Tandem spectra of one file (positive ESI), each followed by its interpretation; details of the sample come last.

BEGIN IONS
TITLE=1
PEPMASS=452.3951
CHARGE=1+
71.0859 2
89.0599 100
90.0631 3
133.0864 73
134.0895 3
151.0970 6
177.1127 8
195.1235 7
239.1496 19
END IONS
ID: [M+NH4]+ of C24H50O6; probably CCCCCCCCCCCCCCOCCOCCOCCOCCOCCO or a near isomer. Class: Organooxygen compounds. Eluted at 424 s.
Candidates for C24H50O6 [M+NH4]+, with the chance of each: CCCCCCCCCCCCCCOCCOCCOCCOCCOCCO (0.74); other (0.26)
Assigned peaks: 239.1496 C10H23O6+; 195.1235 C8H19O5+; 151.0970 C6H15O4+

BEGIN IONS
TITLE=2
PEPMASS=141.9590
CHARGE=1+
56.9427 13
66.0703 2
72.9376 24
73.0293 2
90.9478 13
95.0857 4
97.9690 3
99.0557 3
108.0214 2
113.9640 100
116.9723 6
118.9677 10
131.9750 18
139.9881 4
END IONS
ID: Reads as inorganic or metal-containing ion. Eluted at 435 s.

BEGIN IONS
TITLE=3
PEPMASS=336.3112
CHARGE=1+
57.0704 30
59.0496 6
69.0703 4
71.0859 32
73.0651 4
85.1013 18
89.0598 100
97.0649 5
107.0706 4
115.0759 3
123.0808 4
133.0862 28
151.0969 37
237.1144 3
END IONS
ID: [M+NH4]+ of C18H38O4; probably Triethylene Glycol Monododecyl Ether, CCCCCCCCCCCCOCCOCCOCCO or a near isomer. Class: Organooxygen compounds. Eluted at 392 s.
Candidates for C18H38O4 [M+NH4]+, with the chance of each: Triethylene Glycol Monododecyl Ether, CCCCCCCCCCCCOCCOCCOCCO (0.77); 2-[2-[2-(10-methylundecoxy)ethoxy]ethoxy]ethanol, CC(C)CCCCCCCCCOCCOCCOCCO (0.03); other (0.20)
Assigned peaks: 151.0969 C6H15O4+; 123.0808 C8H11O+; 107.0706 C4H11O3+; 97.0649 C6H9O+; 85.1013 C6H13+; 71.0859 C5H11+; 59.0496 C3H7O+; 57.0704 C4H9+

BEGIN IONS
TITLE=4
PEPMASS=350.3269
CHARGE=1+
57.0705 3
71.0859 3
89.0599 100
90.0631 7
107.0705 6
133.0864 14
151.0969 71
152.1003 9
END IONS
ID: Tentatively 2-[2-(2-tridecoxyethoxy)ethoxy]ethanol, CCCCCCCCCCCCCOCCOCCOCCO or a related isomer (C19H40O4, [M+NH4]+). Class: Organooxygen compounds. Eluted at 406 s.
Candidates for C19H40O4 [M+NH4]+, with the chance of each: 2-[2-(2-tridecoxyethoxy)ethoxy]ethanol, CCCCCCCCCCCCCOCCOCCOCCO (0.50); 2-[2-(2-tridecan-2-yloxyethoxy)ethoxy]ethanol, CCCCCCCCCCCC(C)OCCOCCOCCO (0.09); other (0.41)
Assigned peaks: 151.0969 C6H15O4+; 107.0705 C4H11O3+

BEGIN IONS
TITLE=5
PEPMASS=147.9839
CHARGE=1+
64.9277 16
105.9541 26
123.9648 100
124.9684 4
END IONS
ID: Reads as inorganic or metal-containing ion. Eluted at 471 s.

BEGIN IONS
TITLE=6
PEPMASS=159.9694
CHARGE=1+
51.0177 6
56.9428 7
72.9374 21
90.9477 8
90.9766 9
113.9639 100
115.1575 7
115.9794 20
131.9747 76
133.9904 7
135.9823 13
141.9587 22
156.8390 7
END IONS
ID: Reads as inorganic or metal-containing ion. Eluted at 371 s.

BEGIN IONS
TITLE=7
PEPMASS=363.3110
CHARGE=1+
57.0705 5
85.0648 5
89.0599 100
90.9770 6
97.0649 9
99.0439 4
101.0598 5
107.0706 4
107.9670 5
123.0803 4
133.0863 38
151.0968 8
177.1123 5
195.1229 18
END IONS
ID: Tentatively 3,6,9,12-Tetraoxatetracosan-1-ol, CCCCCCCCCCCCOCCOCCOCCOCCO or a related isomer (C20H42O5, [M+H]+). Class: Organooxygen compounds. Eluted at 386 s.
Candidates for C20H42O5 [M+H]+, with the chance of each: 3,6,9,12-Tetraoxatetracosan-1-ol, CCCCCCCCCCCCOCCOCCOCCOCCO (0.58); other (0.42)
Assigned peaks: 195.1229 C8H19O5+; 151.0968 C6H15O4+; 107.0706 C4H11O3+; 101.0598 C5H9O2+; 99.0439 C5H7O2+; 97.0649 C6H9O+; 85.0648 C5H9O+; 57.0705 C4H9+

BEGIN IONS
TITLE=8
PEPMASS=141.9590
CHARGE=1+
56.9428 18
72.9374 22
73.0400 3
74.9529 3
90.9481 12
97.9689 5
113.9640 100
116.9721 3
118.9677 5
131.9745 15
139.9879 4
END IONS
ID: Reads as inorganic or metal-containing ion. Eluted at 407 s.

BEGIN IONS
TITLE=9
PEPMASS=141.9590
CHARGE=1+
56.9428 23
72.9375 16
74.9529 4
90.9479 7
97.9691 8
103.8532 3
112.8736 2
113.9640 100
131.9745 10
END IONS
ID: Reads as inorganic or metal-containing ion. Eluted at 348 s.

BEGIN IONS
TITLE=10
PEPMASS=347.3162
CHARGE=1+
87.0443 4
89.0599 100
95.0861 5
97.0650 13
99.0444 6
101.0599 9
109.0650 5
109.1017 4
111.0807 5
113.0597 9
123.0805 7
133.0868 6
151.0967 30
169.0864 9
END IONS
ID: Tentatively 2-[2-(2-tetradecoxyethoxy)ethoxy]ethanol, CCCCCCCCCCCCCCOCCOCCOCCO or a related isomer (C20H42O4, [M+H]+). Class: Organooxygen compounds. Eluted at 427 s.
Candidates for C20H42O4 [M+H]+, with the chance of each: 2-[2-(2-tetradecoxyethoxy)ethoxy]ethanol, CCCCCCCCCCCCCCOCCOCCOCCO (0.55); other (0.45)
Assigned peaks: 151.0967 C6H15O4+; 123.0805 C8H11O+; 113.0597 C6H9O2+; 111.0807 C7H11O+; 109.1017 C8H13+; 109.0650 C7H9O+; 101.0599 C5H9O2+; 99.0444 C5H7O2+; 97.0650 C6H9O+; 95.0861 C7H11+; 87.0443 C4H7O2+

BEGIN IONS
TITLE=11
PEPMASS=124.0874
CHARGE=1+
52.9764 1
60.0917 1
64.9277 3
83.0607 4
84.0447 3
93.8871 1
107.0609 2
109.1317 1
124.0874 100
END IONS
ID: Ion formula C6H10N3+; adduct and structure open. This scan alone may not settle the call. Eluted at 398 s.

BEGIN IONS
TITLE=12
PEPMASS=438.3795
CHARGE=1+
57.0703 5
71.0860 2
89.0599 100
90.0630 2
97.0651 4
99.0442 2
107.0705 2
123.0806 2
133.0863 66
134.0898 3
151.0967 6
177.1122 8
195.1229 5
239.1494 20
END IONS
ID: C23H52NO6+; most likely C23H48O6 as [M+NH4]+. No structure assigned. Class: Organooxygen compounds. Eluted at 409 s.
Candidates for C23H48O6 [M+NH4]+, with the chance of each: 2-[2-[2-[2-(2-tridecoxyethoxy)ethoxy]ethoxy]ethoxy]ethanol, CCCCCCCCCCCCCOCCOCCOCCOCCOCCO (0.13); CCCCCCCCCCCC(C)OCCOCCOCCOCCOCCO (in silico) (0.08); CCCCCCCC(CCCCC)OCCOCCOCCOCCOCCO (0.03); other (0.76)
Assigned peaks: 239.1494 C10H23O6+; 195.1229 C8H19O5+; 151.0967 C6H15O4+; 57.0703 C4H9+

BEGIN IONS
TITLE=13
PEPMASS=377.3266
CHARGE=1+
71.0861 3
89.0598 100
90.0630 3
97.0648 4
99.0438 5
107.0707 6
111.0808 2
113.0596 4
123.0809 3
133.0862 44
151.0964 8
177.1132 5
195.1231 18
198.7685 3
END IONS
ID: Tentatively 2-[2-[2-(2-tridecoxyethoxy)ethoxy]ethoxy]ethanol, CCCCCCCCCCCCCOCCOCCOCCOCCO or a related isomer (C21H44O5, [M+H]+). Class: Organooxygen compounds. Eluted at 406 s.
Candidates for C21H44O5 [M+H]+, with the chance of each: 2-[2-[2-(2-tridecoxyethoxy)ethoxy]ethoxy]ethanol, CCCCCCCCCCCCCOCCOCCOCCOCCO (0.42); other (0.58)
Assigned peaks: 195.1231 C8H19O5+; 151.0964 C6H15O4+; 113.0596 C6H9O2+; 107.0707 C4H11O3+; 99.0438 C5H7O2+; 97.0648 C6H9O+

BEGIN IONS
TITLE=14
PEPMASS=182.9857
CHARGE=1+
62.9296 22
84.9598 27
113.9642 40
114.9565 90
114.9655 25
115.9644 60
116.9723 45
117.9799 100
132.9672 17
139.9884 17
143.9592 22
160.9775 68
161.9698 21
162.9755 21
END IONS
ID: Reads as inorganic or metal-containing ion. Eluted at 396 s.

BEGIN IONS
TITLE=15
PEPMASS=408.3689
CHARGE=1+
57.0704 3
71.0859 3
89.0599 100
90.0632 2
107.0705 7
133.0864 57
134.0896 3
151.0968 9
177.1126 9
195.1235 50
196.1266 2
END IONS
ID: Tentatively 2-[2-[2-(2-tetradecoxyethoxy)ethoxy]ethoxy]ethanol, CCCCCCCCCCCCCCOCCOCCOCCOCCO or a related isomer (C22H46O5, [M+NH4]+). Class: Organooxygen compounds. Eluted at 424 s.
Candidates for C22H46O5 [M+NH4]+, with the chance of each: 2-[2-[2-(2-tetradecoxyethoxy)ethoxy]ethoxy]ethanol, CCCCCCCCCCCCCCOCCOCCOCCOCCO (0.65); other (0.35)
Assigned peaks: 195.1235 C8H19O5+; 151.0968 C6H15O4+; 107.0705 C4H11O3+

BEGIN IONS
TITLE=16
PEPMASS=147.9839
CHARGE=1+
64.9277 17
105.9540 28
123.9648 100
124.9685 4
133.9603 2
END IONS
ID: Reads as inorganic or metal-containing ion. Eluted at 381 s.

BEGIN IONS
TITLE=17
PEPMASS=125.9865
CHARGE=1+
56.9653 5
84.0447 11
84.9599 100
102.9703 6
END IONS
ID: Probably not a sample metabolite as such: calcium adduct ion, CaC3H4NO2+. Eluted at 351 s.

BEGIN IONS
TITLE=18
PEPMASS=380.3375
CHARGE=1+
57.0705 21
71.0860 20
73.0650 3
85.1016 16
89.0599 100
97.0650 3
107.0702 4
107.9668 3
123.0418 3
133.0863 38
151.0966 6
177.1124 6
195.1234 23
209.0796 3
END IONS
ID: [M+NH4]+ of C20H42O5; probably 3,6,9,12-Tetraoxatetracosan-1-ol, CCCCCCCCCCCCOCCOCCOCCOCCO or a near isomer. Class: Organooxygen compounds. Eluted at 392 s.
Candidates for C20H42O5 [M+NH4]+, with the chance of each: 3,6,9,12-Tetraoxatetracosan-1-ol, CCCCCCCCCCCCOCCOCCOCCOCCO (0.81); 2-[2-[2-[2-(5-methylundecoxy)ethoxy]ethoxy]ethoxy]ethanol, CCCCCCC(C)CCCCOCCOCCOCCOCCO (0.05); other (0.14)
Assigned peaks: 195.1234 C8H19O5+; 151.0966 C6H15O4+; 107.0702 C4H11O3+; 85.1016 C6H13+; 71.0860 C5H11+; 57.0705 C4H9+

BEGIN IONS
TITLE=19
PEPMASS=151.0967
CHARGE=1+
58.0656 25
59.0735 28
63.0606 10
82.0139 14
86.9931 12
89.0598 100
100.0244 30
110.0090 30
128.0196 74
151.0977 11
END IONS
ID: [M+H]+ of C6H14O4, probably Triethylene glycol, OCCOCCOCCO. Some main peaks are unassigned, so the spectrum may be mixed. Eluted at 426 s.

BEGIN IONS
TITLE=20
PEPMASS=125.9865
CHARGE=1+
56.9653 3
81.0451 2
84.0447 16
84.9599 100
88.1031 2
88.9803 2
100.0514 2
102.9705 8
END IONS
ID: Probably not a sample metabolite as such: calcium adduct ion, CaC3H4NO2+. Eluted at 384 s.

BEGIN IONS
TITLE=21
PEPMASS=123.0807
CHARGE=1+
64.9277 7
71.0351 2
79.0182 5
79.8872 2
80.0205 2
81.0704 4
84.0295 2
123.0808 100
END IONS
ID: C8H11O+; most likely C8H10O as [M+H]+. No structure assigned. Eluted at 347 s.

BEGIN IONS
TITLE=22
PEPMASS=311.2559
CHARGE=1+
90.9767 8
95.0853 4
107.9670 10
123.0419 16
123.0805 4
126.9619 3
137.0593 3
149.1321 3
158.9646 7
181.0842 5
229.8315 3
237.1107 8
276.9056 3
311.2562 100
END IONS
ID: Ion formula C17H36NaO3+; adduct and structure open. Another ion of the same compound would help confirm this. Eluted at 407 s.

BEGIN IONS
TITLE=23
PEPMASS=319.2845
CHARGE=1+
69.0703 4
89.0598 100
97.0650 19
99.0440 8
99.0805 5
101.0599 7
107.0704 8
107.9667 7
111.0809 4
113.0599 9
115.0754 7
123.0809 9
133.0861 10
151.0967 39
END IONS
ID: Tentatively Triethylene Glycol Monododecyl Ether, CCCCCCCCCCCCOCCOCCOCCO or a related isomer (C18H38O4, [M+H]+). Class: Organooxygen compounds. Eluted at 386 s.
Candidates for C18H38O4 [M+H]+, with the chance of each: Triethylene Glycol Monododecyl Ether, CCCCCCCCCCCCOCCOCCOCCO (0.51); other (0.49)
Assigned peaks: 151.0967 C6H15O4+; 123.0809 C8H11O+; 115.0754 C6H11O2+; 113.0599 C6H9O2+; 111.0809 C7H11O+; 107.0704 C4H11O3+; 101.0599 C5H9O2+; 99.0805 C6H11O+; 99.0440 C5H7O2+; 97.0650 C6H9O+; 69.0703 C5H9+

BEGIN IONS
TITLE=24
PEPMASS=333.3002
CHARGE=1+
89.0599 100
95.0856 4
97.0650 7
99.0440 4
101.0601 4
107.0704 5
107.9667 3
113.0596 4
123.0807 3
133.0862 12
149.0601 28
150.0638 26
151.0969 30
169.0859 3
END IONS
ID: Tentatively 2-[2-(2-tridecoxyethoxy)ethoxy]ethanol, CCCCCCCCCCCCCOCCOCCOCCO or a related isomer (C19H40O4, [M+H]+). Class: Organooxygen compounds. Eluted at 406 s.
Candidates for C19H40O4 [M+H]+, with the chance of each: 2-[2-(2-tridecoxyethoxy)ethoxy]ethanol, CCCCCCCCCCCCCOCCOCCOCCO (0.66); 2-[2-[2-(11-methyldodecoxy)ethoxy]ethoxy]ethanol, CC(C)CCCCCCCCCCOCCOCCOCCO (0.03); other (0.31)
Assigned peaks: 151.0969 C6H15O4+; 113.0596 C6H9O2+; 107.0704 C4H11O3+; 101.0601 C5H9O2+; 99.0440 C5H7O2+; 97.0650 C6H9O+

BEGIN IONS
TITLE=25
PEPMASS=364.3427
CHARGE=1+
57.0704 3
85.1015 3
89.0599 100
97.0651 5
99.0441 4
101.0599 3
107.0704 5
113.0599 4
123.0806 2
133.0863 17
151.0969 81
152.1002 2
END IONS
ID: Tentatively 2-[2-(2-tetradecoxyethoxy)ethoxy]ethanol, CCCCCCCCCCCCCCOCCOCCOCCO or a related isomer (C20H42O4, [M+NH4]+). Class: Organooxygen compounds. Eluted at 425 s.
Candidates for C20H42O4 [M+NH4]+, with the chance of each: 2-[2-(2-tetradecoxyethoxy)ethoxy]ethanol, CCCCCCCCCCCCCCOCCOCCOCCO (0.59); other (0.41)
Assigned peaks: 151.0969 C6H15O4+; 107.0704 C4H11O3+; 97.0651 C6H9O+

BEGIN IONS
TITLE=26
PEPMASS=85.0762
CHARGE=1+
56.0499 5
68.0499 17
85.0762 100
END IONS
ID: C4H9N2+; most likely C4H8N2 as [M+H]+. No structure assigned. This scan alone may not settle the call. Eluted at 467 s.
Candidates for C4H8N2 [M+H]+, with the chance of each: (2-iminocyclopropyl)methanamine, N=C1CC1CN (0.09); 3-(aminomethyl)cyclopropen-1-amine, NCC1C=C1N (0.05); N'-prop-2-ynylmethanediamine, C#CCNCN (0.03); other (0.83)
Assigned peaks: 85.0762 precursor; 68.0499 C4H6N+ (NH3 lost); 56.0499 C3H6N+ (CH3N lost)

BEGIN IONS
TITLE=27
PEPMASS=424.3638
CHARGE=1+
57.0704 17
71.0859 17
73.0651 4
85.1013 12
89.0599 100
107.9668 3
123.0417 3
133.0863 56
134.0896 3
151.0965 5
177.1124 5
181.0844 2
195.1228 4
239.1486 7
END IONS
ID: Tentatively Laureth-5, CCCCCCCCCCCCOCCOCCOCCOCCOCCO or a related isomer (C22H46O6, [M+NH4]+). Class: Organooxygen compounds. Eluted at 391 s.
Candidates for C22H46O6 [M+NH4]+, with the chance of each: Laureth-5, CCCCCCCCCCCCOCCOCCOCCOCCOCCO (0.68); CCCCCC(C)CCCCCOCCOCCOCCOCCOCCO (0.07); CCCCCCCCC(C)CCOCCOCCOCCOCCOCCO (0.06); CCCCCCC(C)CCCCOCCOCCOCCOCCOCCO (0.03); other (0.16)
Assigned peaks: 239.1486 C10H23O6+; 151.0965 C6H15O4+; 85.1013 C6H13+; 71.0859 C5H11+; 57.0704 C4H9+

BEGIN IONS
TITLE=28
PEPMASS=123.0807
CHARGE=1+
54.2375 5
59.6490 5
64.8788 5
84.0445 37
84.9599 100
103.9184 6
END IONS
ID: Ion formula C8H11O+; adduct and structure open. May be an in-source fragment. Some main peaks are unassigned, so the spectrum may be mixed. Eluted at 386 s.

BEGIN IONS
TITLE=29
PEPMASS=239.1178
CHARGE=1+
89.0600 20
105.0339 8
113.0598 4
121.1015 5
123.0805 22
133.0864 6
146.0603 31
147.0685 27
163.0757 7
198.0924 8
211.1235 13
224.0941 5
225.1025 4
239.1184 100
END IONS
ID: C15H15N2O+; most likely C15H14N2O as [M+H]+. No structure assigned. This scan alone may not settle the call. Eluted at 476 s.
Candidates for C15H14N2O [M+H]+, with the chance of each: 1-methyl-3-(pyridin-4-ylmethyl)-3H-indol-2-one, CN1C(=O)C(Cc2ccncc2)c2ccccc21 (0.08); 1-methyl-3-(pyridin-3-ylmethyl)-3H-indol-2-one, CN1C(=O)C(Cc2cccnc2)c2ccccc21 (0.03); other (0.89)
Assigned peaks: 239.1184 precursor; 225.1025 C14H13N2O+ (CH2 lost); 224.0941 C14H12N2O+•; 211.1235 C14H15N2+ (CO lost); 198.0924 C13H12NO+ (C2H3N lost); 147.0685 C9H9NO+•; 146.0603 C9H8NO+ (C6H7N lost); 123.0805 C8H11O+; 105.0339 C7H5O+

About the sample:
Sample origin: Homo sapiens
Instrument: Q Exactive
Study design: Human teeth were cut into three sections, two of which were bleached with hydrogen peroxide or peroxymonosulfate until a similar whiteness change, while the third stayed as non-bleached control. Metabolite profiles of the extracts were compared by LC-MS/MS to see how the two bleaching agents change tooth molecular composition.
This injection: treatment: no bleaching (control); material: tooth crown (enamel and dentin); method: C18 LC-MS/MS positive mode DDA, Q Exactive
Title: phase 3 300 human teeth samples
